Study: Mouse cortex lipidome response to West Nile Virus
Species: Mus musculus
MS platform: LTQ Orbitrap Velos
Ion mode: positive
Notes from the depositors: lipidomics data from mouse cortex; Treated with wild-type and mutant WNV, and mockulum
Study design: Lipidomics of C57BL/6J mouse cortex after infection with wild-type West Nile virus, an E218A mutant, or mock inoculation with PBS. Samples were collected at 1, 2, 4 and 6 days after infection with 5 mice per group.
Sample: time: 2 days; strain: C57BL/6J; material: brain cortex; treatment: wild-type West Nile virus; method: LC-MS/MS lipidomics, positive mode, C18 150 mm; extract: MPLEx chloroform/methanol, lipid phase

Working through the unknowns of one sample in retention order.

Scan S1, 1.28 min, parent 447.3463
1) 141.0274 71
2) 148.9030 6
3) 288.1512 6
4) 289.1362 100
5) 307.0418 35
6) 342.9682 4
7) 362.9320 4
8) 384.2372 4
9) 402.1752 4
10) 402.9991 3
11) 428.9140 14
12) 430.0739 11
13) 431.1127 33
Ion formula probably C28H47O4+. This scan alone may not settle the call. Some main peaks are unassigned, so the spectrum may be mixed.

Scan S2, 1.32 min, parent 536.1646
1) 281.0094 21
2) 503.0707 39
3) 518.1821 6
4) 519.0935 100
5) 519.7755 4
Likely siloxane background ion. This scan alone may not settle the call. (p = 0.93)

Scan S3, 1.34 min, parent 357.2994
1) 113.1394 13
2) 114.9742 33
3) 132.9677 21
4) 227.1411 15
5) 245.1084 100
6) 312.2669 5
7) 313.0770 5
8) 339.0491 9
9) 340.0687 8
Ion formula probably C21H41O4+. This scan alone may not settle the call. Some main peaks are unassigned, so the spectrum may be mixed.

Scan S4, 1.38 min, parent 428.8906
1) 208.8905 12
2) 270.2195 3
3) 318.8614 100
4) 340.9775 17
The ion is C9H16Cl6O4P+. This scan alone may not settle the call.

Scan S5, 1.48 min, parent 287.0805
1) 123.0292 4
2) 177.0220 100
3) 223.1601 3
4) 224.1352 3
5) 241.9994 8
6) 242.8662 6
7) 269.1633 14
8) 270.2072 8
Tentative formulas, best first: C9H21O6P2+ (40% of fragment height).

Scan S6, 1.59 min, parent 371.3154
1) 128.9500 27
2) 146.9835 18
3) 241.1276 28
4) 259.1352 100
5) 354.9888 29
Ion formula probably C22H43O4+. This scan alone may not settle the call. Some main peaks are unassigned, so the spectrum may be mixed.

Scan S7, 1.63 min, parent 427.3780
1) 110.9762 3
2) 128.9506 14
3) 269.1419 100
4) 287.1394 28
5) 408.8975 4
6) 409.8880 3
Ion formula probably C26H51O4+. This scan alone may not settle the call. Some main peaks are unassigned, so the spectrum may be mixed.

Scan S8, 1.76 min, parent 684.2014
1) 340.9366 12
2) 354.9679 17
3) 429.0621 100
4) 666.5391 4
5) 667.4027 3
Likely siloxane background ion. This scan alone may not settle the call. (p = 0.93)

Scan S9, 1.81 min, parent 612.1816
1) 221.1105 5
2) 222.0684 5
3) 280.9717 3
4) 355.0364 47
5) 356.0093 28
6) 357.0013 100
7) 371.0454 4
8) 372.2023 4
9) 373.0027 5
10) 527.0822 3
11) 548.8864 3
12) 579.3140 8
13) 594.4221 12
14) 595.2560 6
Likely siloxane background ion. This scan alone may not settle the call. (p = 0.93)

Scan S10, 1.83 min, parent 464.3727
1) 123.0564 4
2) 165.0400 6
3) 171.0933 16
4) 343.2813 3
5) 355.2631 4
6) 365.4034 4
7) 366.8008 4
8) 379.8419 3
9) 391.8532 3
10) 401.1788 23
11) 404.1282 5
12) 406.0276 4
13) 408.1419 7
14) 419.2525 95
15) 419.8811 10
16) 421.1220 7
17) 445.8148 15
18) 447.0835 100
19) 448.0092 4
Ion formula probably C28H50NO4+. This scan alone may not settle the call. Some main peaks are unassigned, so the spectrum may be mixed.

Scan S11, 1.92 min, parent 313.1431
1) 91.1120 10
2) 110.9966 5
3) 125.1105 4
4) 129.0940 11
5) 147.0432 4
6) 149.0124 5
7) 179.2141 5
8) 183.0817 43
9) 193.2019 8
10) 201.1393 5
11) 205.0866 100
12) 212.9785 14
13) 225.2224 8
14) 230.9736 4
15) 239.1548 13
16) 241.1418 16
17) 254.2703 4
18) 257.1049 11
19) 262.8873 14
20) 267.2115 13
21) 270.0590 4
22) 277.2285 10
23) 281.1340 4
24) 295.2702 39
Ion formula probably C19H21O4+.

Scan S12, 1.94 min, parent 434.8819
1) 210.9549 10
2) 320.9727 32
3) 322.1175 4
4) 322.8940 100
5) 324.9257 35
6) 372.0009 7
Likely inorganic or metal-containing ion. (p = 0.65)

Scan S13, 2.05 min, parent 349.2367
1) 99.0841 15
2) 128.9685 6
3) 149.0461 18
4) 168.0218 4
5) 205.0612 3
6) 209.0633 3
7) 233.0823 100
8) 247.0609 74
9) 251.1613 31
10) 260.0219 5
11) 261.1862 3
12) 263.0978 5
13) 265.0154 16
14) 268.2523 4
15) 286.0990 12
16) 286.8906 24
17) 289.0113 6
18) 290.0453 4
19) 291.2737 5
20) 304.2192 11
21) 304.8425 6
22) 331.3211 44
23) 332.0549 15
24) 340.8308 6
Ion formula probably C21H33O4+. This scan alone may not settle the call. Some main peaks are unassigned, so the spectrum may be mixed.

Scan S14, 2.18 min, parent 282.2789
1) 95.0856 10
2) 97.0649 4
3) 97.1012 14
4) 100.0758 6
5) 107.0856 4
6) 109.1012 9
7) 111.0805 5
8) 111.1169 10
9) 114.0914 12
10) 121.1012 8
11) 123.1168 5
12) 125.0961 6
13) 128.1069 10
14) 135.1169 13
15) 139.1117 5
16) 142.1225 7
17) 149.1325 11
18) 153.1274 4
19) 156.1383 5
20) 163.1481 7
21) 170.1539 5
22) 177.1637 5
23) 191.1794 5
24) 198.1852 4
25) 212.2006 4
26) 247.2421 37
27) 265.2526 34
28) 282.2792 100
A weak lead: FA 18:1 amide, C18H35NO, [M+H]+. (p = 0.53).
Peak formulas, by exact mass: 95.0856: C7H11+; 97.0649: C6H9O+; 97.1012: C7H13+; 100.0758: C5H10NO+; 107.0856: C8H11+; 109.1012: C8H13+; 111.0805: C7H11O+; 111.1169: C8H15+; 114.0914: C6H12NO+; 121.1012: C9H13+; 123.1168: C9H15+; 125.0961: C8H13O+; 128.1069: C7H14NO+; 135.1169: C10H15+; 139.1117: C9H15O+; 142.1225: C8H16NO+; 149.1325: C11H17+; 153.1274: C10H17O+; 156.1383: C9H18NO+; 170.1539: C10H20NO+; 198.1852: C12H24NO+ loss of C6H12; 212.2006: C13H26NO+ loss of C5H10; 247.2421: C18H31+ loss of H2O + NH3; 265.2526: C18H33O+ loss of NH3; 282.2792: C18H36NO+ (precursor)

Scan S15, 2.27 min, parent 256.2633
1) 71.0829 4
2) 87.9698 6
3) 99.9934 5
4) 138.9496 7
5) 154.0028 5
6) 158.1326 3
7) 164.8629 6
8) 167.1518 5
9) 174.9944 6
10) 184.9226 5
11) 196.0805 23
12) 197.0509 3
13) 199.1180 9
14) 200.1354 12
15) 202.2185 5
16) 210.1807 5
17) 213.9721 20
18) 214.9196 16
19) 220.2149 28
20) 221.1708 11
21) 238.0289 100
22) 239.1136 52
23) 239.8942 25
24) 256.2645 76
Ion formula probably C16H34NO+. This scan alone may not settle the call. Some main peaks are unassigned, so the spectrum may be mixed.

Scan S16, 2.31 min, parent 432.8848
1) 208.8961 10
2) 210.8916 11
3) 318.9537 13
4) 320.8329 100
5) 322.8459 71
Likely inorganic or metal-containing ion. (p = 0.80)

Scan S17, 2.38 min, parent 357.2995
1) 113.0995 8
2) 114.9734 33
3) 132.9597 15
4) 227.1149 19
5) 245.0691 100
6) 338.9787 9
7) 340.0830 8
Ion formula probably C21H41O4+. This scan alone may not settle the call. Some main peaks are unassigned, so the spectrum may be mixed.

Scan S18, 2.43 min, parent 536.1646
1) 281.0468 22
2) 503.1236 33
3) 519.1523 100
Likely siloxane background ion. This scan alone may not settle the call. (p = 0.93)

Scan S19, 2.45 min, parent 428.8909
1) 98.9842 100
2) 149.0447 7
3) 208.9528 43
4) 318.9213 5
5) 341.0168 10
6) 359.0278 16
Likely Tris(1,3-dichloro-2-propyl) phosphate, O=P(OC(CCl)CCl)(OC(CCl)CCl)OC(CCl)CCl or a close isomer (C9H15Cl6O4P, [M+H]+). Class: Organic phosphoric acids and derivatives. (p = 0.77).
Candidates for C9H15Cl6O4P [M+H]+, with the chance of each: Tris(1,3-dichloro-2-propyl) phosphate, O=P(OC(CCl)CCl)(OC(CCl)CCl)OC(CCl)CCl 40%; other 60%
Peak formulas, by exact mass: 208.9528: C3H8Cl2O4P+
